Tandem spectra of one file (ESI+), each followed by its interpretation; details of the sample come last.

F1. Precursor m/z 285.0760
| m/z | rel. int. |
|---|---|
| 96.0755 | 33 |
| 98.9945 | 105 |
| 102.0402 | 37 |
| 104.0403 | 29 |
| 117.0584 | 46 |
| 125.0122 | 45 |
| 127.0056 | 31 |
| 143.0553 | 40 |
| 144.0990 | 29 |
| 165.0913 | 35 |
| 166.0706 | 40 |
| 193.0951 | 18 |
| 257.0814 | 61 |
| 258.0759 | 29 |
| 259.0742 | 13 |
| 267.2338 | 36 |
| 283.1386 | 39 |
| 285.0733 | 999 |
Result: Mass differences fit CO to 257.0814. RT 19.3 min.

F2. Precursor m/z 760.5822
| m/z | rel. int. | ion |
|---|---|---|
| 98.9897 | 33 |  |
| 104.0980 | 32 |  |
| 109.0970 | 22 |  |
| 117.0901 | 41 | C6H13O2+ |
| 124.9950 | 51 |  |
| 128.0534 | 29 |  |
| 184.0690 | 45 |  |
| 256.9749 | 29 |  |
| 263.1908 | 28 |  |
| 269.9953 | 38 |  |
| 296.0587 | 21 |  |
| 311.2225 | 24 | C18H31O4+ |
| 313.2683 | 31 |  |
| 324.0534 | 28 |  |
| 387.2914 | 20 |  |
| 448.1663 | 25 |  |
| 478.3155 | 24 |  |
| 547.3154 | 20 |  |
| 619.4852 | 22 |  |
| 619.8581 | 21 |  |
| 623.1905 | 28 |  |
| 623.4980 | 586 |  |
| 624.5089 | 67 | C37H71NO4P+ |
| 631.4410 | 22 |  |
| 676.3436 | 37 |  |
| 691.0569 | 25 |  |
| 697.0094 | 22 |  |
| 700.3900 | 25 |  |
| 706.3483 | 26 |  |
| 740.4881 | 25 |  |
| 740.6345 | 25 |  |
| 741.4944 | 21 |  |
| 757.5386 | 42 |  |
| 758.5451 | 40 |  |
| 758.7999 | 41 |  |
| 760.5754 | 999 | C42H83NO8P+ precursor |
Result: Probably PC 34:1, C42H82NO8P, as [M+H]+. RT 20.9 min.

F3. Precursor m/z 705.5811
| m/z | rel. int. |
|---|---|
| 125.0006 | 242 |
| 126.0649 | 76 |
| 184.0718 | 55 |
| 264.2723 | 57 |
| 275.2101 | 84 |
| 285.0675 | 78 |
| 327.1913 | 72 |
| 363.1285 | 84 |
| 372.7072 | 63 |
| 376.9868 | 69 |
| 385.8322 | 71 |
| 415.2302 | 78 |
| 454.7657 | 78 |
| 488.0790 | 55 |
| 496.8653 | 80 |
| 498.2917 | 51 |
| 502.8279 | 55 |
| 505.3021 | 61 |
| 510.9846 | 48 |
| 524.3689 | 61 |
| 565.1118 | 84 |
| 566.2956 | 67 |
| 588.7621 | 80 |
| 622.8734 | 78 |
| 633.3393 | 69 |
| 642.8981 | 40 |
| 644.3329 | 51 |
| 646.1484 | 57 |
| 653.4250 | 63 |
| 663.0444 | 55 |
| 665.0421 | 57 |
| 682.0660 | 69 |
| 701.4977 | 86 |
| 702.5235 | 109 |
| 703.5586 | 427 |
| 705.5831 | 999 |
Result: Formula candidates: C40H82O7P+, score 0.11. RT 18.7 min.

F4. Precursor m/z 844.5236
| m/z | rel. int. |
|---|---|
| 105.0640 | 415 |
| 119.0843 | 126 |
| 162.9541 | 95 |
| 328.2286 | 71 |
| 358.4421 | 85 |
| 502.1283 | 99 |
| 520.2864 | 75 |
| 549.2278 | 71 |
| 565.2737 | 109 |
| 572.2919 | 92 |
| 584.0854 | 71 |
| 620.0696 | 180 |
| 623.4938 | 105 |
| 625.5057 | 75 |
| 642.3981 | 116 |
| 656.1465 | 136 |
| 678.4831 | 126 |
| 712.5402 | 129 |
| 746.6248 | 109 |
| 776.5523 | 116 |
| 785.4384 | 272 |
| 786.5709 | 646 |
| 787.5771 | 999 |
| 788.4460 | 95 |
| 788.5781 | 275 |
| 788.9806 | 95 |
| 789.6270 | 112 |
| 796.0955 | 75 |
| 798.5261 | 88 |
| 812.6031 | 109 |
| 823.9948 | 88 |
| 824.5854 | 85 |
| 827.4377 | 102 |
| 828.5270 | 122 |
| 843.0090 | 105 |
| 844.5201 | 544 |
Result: Ion formula probably C46H80KNO8P+. This ion alone may not settle the call. Some main peaks are unassigned, so the spectrum may be mixed. RT 20.6 min.

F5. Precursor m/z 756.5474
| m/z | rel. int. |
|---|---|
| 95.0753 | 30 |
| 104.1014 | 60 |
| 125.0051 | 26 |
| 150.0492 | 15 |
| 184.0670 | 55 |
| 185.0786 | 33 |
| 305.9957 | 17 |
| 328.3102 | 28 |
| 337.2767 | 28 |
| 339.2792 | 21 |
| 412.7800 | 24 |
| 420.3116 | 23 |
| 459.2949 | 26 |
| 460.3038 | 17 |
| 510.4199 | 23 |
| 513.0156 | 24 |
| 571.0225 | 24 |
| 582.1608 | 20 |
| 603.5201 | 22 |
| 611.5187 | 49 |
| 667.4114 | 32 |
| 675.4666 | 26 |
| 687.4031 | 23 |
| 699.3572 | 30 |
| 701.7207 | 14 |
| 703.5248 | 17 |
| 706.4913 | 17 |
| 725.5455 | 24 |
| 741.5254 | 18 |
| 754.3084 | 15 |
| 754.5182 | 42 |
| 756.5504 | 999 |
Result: Ion formula probably C42H79NO8P+. RT 19.8 min.

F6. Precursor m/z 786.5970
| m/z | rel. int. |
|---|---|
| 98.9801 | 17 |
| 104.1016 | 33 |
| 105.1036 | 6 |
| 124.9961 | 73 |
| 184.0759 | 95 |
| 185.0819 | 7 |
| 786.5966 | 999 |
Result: Ion formula C44H85NO8P+; adduct and structure open. RT 18.5 min.

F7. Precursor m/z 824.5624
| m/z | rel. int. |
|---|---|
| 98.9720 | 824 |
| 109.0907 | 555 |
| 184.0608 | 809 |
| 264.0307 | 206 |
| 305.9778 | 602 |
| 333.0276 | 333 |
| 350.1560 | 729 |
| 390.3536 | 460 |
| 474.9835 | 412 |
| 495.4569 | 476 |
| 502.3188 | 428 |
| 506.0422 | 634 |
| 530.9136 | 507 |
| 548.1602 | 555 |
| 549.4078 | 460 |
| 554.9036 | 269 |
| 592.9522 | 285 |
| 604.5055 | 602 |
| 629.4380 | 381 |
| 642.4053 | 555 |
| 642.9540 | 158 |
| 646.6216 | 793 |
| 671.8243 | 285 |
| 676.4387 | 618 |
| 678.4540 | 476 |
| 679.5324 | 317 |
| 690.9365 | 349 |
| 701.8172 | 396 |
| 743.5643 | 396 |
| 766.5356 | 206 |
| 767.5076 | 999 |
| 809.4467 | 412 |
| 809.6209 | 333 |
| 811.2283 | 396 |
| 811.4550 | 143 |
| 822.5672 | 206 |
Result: Ion formula probably C44H84KNO8P+. This ion alone may not settle the call. RT 18.3 min.

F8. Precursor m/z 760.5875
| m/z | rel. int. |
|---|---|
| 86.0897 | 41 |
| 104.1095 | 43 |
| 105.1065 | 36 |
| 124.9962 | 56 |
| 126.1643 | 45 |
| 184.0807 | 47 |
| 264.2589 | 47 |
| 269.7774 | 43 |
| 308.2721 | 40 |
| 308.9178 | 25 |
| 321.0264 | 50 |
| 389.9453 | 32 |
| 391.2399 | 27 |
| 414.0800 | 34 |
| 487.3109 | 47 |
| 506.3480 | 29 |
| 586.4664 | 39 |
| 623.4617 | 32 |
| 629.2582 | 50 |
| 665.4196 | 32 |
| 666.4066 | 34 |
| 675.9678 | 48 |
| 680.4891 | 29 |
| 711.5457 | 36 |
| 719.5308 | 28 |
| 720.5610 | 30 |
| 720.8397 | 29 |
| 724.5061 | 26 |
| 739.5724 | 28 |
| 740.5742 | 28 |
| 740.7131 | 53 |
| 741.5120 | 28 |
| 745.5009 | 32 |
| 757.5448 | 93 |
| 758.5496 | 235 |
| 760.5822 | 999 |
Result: Ion formula probably C42H83NO8P+. A better scan would help confirm this. RT 20.2 min.

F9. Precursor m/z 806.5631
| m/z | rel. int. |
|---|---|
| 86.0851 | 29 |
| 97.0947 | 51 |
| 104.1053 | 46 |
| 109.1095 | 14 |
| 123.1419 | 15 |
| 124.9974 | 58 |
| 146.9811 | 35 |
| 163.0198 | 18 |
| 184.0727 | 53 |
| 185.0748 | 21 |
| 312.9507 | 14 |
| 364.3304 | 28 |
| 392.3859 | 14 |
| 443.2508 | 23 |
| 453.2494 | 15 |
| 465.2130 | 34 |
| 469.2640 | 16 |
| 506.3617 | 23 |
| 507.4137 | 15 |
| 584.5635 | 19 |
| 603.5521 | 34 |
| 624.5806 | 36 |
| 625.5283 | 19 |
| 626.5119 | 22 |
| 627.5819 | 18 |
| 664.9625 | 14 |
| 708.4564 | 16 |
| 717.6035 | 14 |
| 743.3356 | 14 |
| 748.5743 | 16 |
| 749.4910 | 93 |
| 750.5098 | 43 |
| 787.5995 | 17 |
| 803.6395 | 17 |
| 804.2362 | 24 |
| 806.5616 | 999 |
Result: Ion formula probably C46H81NO8P+. RT 20.2 min.

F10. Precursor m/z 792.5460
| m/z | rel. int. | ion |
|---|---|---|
| 91.0543 | 144 | C7H7+ |
| 102.0539 | 119 | C4H8NO2+ |
| 104.0997 | 146 |  |
| 105.0610 | 122 |  |
| 109.0644 | 149 | C7H9O+ |
| 132.0795 | 108 | C9H10N+ |
| 313.2941 | 87 |  |
| 319.1656 | 54 |  |
| 337.2642 | 54 |  |
| 354.8482 | 54 |  |
| 385.3170 | 70 |  |
| 387.2633 | 100 |  |
| 474.1564 | 62 |  |
| 475.1699 | 73 |  |
| 482.3190 | 70 | C23H49NO7P+ |
| 502.3196 | 89 |  |
| 507.4659 | 70 |  |
| 514.8245 | 133 |  |
| 573.5805 | 92 |  |
| 610.5099 | 54 |  |
| 650.3859 | 70 | C35H57NO8P+ |
| 651.5215 | 734 |  |
| 651.9147 | 89 |  |
| 652.1019 | 76 |  |
| 652.5287 | 999 |  |
| 653.1707 | 65 |  |
| 653.5386 | 763 |  |
| 668.9254 | 95 |  |
| 712.5339 | 92 | C44H75NO4P+ loss of CH4O4 |
| 725.6276 | 62 |  |
| 726.7151 | 60 |  |
| 735.5025 | 60 |  |
| 750.5933 | 76 |  |
| 754.7275 | 79 |  |
| 778.4591 | 89 |  |
| 792.5423 | 474 | C45H79NO8P+ precursor |
Result: A weak lead: PE 40:6, C45H78NO8P, [M+H]+. A better scan would help confirm this. RT 19.5 min.

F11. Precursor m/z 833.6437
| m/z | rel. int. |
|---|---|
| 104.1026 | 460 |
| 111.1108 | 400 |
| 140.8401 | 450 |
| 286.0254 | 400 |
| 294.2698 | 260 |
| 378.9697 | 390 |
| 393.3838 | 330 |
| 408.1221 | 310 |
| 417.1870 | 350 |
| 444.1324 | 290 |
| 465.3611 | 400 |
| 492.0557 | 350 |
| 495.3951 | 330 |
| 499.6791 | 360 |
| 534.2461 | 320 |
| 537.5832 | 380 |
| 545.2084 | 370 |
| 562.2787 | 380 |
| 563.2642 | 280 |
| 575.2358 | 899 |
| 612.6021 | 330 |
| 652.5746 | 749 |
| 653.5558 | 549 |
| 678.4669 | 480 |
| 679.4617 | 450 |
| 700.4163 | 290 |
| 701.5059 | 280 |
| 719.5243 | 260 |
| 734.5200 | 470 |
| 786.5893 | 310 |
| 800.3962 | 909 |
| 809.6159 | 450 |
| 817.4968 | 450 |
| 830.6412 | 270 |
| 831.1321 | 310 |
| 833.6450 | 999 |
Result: Ion formula probably C47H91N2NaO6P+. This ion alone may not settle the call. Some main peaks are unassigned, so the spectrum may be mixed. RT 20.0 min.

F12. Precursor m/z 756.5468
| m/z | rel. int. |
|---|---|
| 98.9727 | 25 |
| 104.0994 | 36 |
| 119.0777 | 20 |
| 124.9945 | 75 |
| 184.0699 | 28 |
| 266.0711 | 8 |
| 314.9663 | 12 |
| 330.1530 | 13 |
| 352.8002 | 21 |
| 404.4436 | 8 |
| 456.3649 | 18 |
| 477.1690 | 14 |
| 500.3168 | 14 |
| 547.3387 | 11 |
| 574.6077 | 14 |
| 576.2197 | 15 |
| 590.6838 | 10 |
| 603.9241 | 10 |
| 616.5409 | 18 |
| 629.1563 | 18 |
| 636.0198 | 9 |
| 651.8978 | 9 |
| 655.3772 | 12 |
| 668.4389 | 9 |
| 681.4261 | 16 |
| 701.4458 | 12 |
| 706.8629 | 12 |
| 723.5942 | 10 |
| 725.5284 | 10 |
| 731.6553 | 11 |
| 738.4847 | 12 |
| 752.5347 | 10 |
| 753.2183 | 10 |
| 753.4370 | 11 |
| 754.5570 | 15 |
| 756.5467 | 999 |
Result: Ion formula probably C42H79NO8P+. RT 18.6 min.

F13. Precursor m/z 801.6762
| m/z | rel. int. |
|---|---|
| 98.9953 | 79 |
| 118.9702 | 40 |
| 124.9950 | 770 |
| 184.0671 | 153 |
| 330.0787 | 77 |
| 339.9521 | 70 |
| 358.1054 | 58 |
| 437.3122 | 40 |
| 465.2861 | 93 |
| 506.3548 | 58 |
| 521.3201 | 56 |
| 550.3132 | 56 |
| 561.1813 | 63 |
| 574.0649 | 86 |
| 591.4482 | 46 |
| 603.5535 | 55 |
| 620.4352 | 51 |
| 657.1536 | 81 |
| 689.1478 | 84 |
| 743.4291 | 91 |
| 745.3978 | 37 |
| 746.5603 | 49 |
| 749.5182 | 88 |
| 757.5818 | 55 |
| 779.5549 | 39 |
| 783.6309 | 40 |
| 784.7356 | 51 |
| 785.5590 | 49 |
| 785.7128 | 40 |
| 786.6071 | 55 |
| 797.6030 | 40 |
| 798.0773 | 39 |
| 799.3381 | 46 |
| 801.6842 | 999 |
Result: Ion formula probably C46H94N2O6P+. RT 20.9 min.

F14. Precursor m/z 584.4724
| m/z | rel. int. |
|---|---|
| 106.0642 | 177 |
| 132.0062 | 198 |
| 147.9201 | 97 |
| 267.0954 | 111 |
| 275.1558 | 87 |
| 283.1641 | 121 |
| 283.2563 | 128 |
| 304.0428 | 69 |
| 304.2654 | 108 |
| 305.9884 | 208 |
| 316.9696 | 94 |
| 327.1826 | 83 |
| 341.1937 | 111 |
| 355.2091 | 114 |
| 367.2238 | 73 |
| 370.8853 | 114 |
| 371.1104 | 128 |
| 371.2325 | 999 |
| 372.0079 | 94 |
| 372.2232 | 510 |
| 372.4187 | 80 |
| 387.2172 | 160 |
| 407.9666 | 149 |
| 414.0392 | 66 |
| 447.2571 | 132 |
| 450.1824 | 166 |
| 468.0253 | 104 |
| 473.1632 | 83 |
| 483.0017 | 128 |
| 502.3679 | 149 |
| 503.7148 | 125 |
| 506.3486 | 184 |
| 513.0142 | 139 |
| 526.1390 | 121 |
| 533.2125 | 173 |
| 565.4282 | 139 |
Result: Formula candidates: C32H68NNaO4P+, score 0.09. RT 19.0 min.

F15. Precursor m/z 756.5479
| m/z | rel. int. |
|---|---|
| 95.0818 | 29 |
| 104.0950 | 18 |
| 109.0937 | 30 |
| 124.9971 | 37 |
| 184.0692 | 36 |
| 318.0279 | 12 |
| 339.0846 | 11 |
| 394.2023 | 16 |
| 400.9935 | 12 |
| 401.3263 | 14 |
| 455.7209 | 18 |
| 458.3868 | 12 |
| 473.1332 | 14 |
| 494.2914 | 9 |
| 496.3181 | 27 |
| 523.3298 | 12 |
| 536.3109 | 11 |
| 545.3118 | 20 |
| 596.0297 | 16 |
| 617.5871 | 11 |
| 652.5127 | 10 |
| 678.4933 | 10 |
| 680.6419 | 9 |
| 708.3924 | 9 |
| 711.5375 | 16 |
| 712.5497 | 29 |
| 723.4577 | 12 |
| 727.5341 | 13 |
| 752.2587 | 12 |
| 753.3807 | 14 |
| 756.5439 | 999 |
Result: Ion formula probably C42H79NO8P+. A better scan would help confirm this. RT 19.2 min.

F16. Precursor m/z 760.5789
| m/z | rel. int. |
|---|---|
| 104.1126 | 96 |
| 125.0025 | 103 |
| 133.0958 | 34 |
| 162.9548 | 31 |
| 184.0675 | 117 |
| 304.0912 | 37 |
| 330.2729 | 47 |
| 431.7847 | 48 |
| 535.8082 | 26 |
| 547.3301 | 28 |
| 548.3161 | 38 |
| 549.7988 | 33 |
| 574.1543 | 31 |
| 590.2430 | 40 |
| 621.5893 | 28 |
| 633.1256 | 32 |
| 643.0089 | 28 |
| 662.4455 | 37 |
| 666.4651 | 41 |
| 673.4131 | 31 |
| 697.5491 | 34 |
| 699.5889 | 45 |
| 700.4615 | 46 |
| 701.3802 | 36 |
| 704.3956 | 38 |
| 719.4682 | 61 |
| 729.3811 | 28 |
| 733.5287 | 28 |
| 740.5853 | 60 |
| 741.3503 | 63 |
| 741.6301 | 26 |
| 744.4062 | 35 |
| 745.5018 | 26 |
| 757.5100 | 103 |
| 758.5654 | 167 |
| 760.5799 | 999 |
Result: Ion formula probably C42H83NO8P+. RT 20.2 min.

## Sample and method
Sample origin: Homo sapiens
MS platform: micrOTOF-Q II
Study design: Hospitalized patients with moderate or severe COVID-19 were enrolled in a randomized trial of chloroquine plus placebo versus chloroquine plus colchicine. Blood samples were profiled by LC-MS metabolomics to describe the clinical profile and systemic inflammation.
Sample: material: blood; clinical group: COVID-19 (SARS-CoV-2), hospitalized; extract: acetonitrile-methanol (1:1); method: reverse phase C18, ESI positive, micrOTOF-Q II
Dataset: Randomized clinical trial for the treatment of moderate to severe cases of the disease caused by the new coronavirus-2019 with chloroquine and placebo versus chloroquine and colchicine
Repository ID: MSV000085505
